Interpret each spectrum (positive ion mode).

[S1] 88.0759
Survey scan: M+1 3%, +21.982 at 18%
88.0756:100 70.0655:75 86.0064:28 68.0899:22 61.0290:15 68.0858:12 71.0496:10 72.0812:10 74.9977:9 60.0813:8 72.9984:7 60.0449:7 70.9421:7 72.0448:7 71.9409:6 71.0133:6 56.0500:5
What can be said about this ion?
Likely formula C4H9NO ([M+H]+, ion C4H10NO+). Elutes at 6.9 min. CE 30.

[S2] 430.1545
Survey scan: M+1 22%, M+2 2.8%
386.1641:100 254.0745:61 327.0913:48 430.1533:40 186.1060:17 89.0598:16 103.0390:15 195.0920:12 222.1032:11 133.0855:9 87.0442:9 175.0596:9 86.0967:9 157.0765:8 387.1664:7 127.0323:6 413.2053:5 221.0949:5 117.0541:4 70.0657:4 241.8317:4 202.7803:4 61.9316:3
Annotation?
Mass differences fit CO2 to 386.1641. Candidate ion formulas, none certain: C20H24N5O4S+ 0.55. If right, neutral C20H23N5O4S, [M+H]+. Assuming C20H24N5O4S+: assigned ions: 386.1641 C19H24N5O2S+, 327.0913 C16H15N4O2S+, 254.0745 C14H12N3S+, 221.0949 C8H17N2O3S+, 195.0920 C13H11N2+, 186.1060 C8H16N3S+, 157.0765 C10H9N2+, 127.0323 C5H7N2S+, 117.0541 C5H9O3+, 103.0390 C4H7O3+, 87.0442 C4H7O2+, 86.0967 C5H12N+. Elutes at 6.7 min. CE 30.

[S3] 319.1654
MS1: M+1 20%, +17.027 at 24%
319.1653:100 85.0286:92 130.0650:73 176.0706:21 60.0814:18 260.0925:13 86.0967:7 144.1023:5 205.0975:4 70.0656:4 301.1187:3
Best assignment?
[M+H]+ of C17H22N2O4; best candidate, uncertain: C[N+](C)(C)CC(CC(=O)[O-])OC(=O)Cc1c[nH]c2ccccc12. Likely class: Indoles and derivatives. Estimated probability 0.61. Elutes at 6.6 min. CE 30.
Structure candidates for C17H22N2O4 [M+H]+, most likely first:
  C[N+](C)(C)CC(CC(=O)[O-])OC(=O)Cc1c[nH]c2ccccc12: 61%
  other: 39%
Peaks:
  60.0814 C3H10N+
  70.0656 C4H8N+
  85.0286 C4H5O2+
  86.0967 C5H12N+
  130.0650 C9H8N+ (C8H15NO4 lost)
  144.1023 C7H14NO2+ (C10H9NO2 lost)
  176.0706 C10H10NO2+ (C7H13NO2 lost)
  205.0975 C11H13N2O2+ (C6H10O2 lost)
  260.0925 C14H14NO4+ (C3H9N lost)
  319.1653 C17H23N2O4+ (precursor)

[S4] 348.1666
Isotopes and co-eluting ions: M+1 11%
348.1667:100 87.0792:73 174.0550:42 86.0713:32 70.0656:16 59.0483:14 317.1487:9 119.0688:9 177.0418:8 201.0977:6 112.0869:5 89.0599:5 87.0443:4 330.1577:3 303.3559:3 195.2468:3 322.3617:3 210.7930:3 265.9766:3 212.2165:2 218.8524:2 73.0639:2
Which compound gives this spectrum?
Candidate ion formulas, none certain: C16H22N5O4+ 0.87. If right, neutral C16H21N5O4, [M+H]+. Assuming C16H22N5O4+: fragments: 201.0977 C7H13N4O3+, 174.0550 C10H8NO2+, 112.0869 C5H10N3+, 87.0443 C4H7O2+, 86.0713 C3H8N3+, 70.0656 C4H8N+, 59.0483 C3H7O+. Elutes at 7.2 min. CE 30.

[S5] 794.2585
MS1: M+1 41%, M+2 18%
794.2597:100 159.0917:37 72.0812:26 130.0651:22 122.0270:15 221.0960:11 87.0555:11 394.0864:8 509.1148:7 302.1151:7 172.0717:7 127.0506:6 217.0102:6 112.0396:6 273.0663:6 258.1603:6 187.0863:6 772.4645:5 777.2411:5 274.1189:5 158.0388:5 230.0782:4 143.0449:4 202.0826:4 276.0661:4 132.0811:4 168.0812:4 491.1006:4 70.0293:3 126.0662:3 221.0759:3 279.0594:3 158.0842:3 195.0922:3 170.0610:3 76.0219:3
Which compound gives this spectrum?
By mass alone: 172.0717 C6H10N3O3+, 159.0917 C10H11N2+, 143.0449 C5H7N2O3+, 132.0811 C9H10N+, 130.0651 C9H8N+, 127.0506 C5H7N2O2+, 126.0662 C5H8N3O+, 112.0396 C5H6NO2+, 87.0555 C3H7N2O+, 72.0812 C4H10N+, 70.0293 C3H4NO+. Often a marker: 159.0917 (tryptophan immonium), 130.0651 (indole methylene); isomers are possible. Elutes at 7.0 min. CE 30.

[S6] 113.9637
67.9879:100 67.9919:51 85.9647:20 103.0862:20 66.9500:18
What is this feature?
Likely inorganic or metal-containing ion. Estimated probability 0.65. The spectrum may be mixed. Elutes at 7.0 min. CE 30.

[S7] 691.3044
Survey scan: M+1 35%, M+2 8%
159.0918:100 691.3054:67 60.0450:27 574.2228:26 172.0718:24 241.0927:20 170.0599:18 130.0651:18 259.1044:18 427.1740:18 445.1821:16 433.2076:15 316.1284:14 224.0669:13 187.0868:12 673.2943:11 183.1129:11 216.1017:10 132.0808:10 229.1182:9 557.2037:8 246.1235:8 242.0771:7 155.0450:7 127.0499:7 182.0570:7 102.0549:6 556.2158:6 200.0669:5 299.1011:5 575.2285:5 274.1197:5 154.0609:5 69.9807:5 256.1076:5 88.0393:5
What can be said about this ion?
Mass differences fit H2O to 673.2943. By mass alone: 159.0918 C10H11N2+, 155.0450 C6H7N2O3+, 154.0609 C6H8N3O2+, 132.0808 C9H10N+, 130.0651 C9H8N+, 127.0499 C5H7N2O2+, 102.0549 C4H8NO2+, 60.0450 C2H6NO+. Often a marker: 159.0918 (tryptophan immonium), 130.0651 (indole methylene); isomers are possible. Candidate ion formulas, none certain: C29H47N4O15+ 0.10. Elutes at 6.8 min. CE 30.

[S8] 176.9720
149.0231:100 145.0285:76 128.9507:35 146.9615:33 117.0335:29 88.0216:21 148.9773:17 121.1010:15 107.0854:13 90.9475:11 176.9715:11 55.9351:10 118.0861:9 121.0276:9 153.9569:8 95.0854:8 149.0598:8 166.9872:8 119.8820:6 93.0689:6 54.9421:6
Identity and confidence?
Likely inorganic or metal-containing ion. A better scan would help confirm this. Estimated probability 0.78. The spectrum may be mixed. Elutes at 7.2 min. CE 30.

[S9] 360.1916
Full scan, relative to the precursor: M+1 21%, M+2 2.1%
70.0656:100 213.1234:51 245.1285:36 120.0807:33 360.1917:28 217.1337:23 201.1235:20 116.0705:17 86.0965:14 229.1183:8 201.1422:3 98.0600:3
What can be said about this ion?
[M+H]+ of C19H25N3O4; probably Phe-Pro-Pro, NC(Cc1ccccc1)C(=O)N1CCCC1C(=O)N1CCCC1C(=O)O or a near isomer. Likely class: Polypeptides. Estimated probability 0.73. Elutes at 6.5 min. CE 30.
Structure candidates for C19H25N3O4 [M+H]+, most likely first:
  Phe-Pro-Pro, NC(Cc1ccccc1)C(=O)N1CCCC1C(=O)N1CCCC1C(=O)O: 73%
  other: 27%
Peaks:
  70.0656 C4H8N+
  86.0965 C5H12N+
  116.0705 C5H10NO2+
  120.0807 C8H10N+
  201.1235 C9H17N2O3+ (C10H9NO lost)
  213.1234 C10H17N2O3+ (C9H9NO lost)
  217.1337 C13H17N2O+ (C6H9NO3 lost)
  229.1183 C10H17N2O4+ (C9H9N lost)
  245.1285 C14H17N2O2+ (C5H9NO2 lost)
  360.1917 C19H26N3O4+ (precursor)

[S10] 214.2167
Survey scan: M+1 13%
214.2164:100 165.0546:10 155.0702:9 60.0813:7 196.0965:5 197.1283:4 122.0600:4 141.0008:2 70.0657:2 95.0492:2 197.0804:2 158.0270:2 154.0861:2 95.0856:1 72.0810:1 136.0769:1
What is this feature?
Best ion formula, uncertain: C13H28NO+. This spectrum alone may not be enough to confirm it. Elutes at 6.7 min. CE 30.

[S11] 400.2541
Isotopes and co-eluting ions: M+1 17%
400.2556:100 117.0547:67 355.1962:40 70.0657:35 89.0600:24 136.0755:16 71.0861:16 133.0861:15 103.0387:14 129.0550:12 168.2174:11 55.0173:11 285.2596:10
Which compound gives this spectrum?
The ion is C17H38NO9+. A better scan would help confirm this. Estimated probability 0.95. Elutes at 6.6 min. CE 30.
Peaks:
  55.0173 C3H3O+
  71.0861 C5H11+
  89.0600 C4H9O2+
  103.0387 C4H7O3+
  117.0547 C5H9O3+
  129.0550 C6H9O3+
  133.0861 C6H13O3+
  355.1962 C15H31O9+ (C2H7N lost)
  400.2556 C17H38NO9+ (precursor)

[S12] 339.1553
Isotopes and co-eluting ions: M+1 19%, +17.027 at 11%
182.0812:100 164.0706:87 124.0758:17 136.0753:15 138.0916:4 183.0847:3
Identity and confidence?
Mass differences fit C8H13NO5 to 136.0753. Candidate ion formulas, none certain: C16H23N2O6+ 0.86. If right, neutral C16H22N2O6, [M+H]+. Assuming C16H23N2O6+: fragments: 182.0812 C9H12NO3+, 164.0706 C9H10NO2+, 136.0753 C8H10NO+, 124.0758 C7H10NO+. Elutes at 7.2 min. CE 30.

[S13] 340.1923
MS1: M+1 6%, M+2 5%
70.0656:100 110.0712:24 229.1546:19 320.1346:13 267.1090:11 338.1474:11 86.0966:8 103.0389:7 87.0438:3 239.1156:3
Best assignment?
By mass alone: 110.0712 C5H8N3+, 103.0389 C4H7O3+, 86.0966 C5H12N+, 70.0656 C4H8N+. Often a marker: 110.0712 (histidine immonium), 70.0656 (proline immonium); isomers are possible. Elutes at 6.6 min. CE 30.

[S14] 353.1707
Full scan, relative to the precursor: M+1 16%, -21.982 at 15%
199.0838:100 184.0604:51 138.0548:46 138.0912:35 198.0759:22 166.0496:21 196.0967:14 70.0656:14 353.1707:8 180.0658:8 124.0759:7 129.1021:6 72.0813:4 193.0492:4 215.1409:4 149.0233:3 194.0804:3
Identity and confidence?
Candidate ion formulas, none certain: C17H25N2O6+ 0.85. If right, neutral C17H24N2O6, [M+H]+. Assuming C17H25N2O6+: main product ions: 198.0759 C9H12NO4+, 196.0967 C10H14NO3+, 184.0604 C8H10NO4+, 180.0658 C9H10NO3+, 166.0496 C8H8NO3+, 138.0912 C8H12NO+, 138.0548 C7H8NO2+, 129.1021 C6H13N2O+, 124.0759 C7H10NO+, 72.0813 C4H10N+, 70.0656 C4H8N+. Elutes at 7.2 min. CE 30.

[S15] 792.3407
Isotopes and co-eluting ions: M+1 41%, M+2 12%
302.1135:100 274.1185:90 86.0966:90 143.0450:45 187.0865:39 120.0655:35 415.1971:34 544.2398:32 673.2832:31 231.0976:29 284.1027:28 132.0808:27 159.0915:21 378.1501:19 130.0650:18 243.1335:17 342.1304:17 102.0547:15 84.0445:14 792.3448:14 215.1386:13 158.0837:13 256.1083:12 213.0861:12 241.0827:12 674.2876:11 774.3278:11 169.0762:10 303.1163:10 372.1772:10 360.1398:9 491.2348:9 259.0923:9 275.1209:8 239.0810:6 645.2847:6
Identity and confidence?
Mass differences fit H2O to 774.3278. By mass alone: 159.0915 C10H11N2+, 143.0450 C5H7N2O3+, 132.0808 C9H10N+, 130.0650 C9H8N+, 120.0655 C4H10NO3+, 102.0547 C4H8NO2+, 86.0966 C5H12N+, 84.0445 C4H6NO+. Often a marker: 159.0915 (tryptophan immonium), 130.0650 (indole methylene), 86.0966 (leucine or isoleucine immonium); isomers are possible. Elutes at 6.9 min. CE 30.

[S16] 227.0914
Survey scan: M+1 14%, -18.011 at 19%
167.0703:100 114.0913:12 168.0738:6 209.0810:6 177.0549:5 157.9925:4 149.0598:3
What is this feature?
Likely formula C11H14O5 ([M+H]+, ion C11H15O5+). Estimated probability 0.89. Elutes at 6.9 min. CE 30.
Peaks:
  167.0703 C9H11O3+ (C2H4O2 lost)
  177.0549 C10H9O3+ (CH6O2 lost)
  209.0810 C11H13O4+ (H2O lost)

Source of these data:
MS platform: Thermo Scientific Q Exactive Plus
